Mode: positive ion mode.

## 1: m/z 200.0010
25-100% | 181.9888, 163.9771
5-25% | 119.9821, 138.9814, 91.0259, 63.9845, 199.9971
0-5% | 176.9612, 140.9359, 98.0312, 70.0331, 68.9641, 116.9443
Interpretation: Likely inorganic or metal-containing ion. Observed at 29 s.

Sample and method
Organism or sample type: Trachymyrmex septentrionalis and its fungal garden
Instrument: impact HD
Study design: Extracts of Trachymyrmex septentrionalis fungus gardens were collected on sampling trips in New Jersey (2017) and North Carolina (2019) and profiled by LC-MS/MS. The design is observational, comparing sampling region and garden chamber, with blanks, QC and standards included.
Latitude and longitude as deposited: 34.61 N, 78.62 W
Extract: dichloromethane:methanol 2:1
Material: fungus garden
Title: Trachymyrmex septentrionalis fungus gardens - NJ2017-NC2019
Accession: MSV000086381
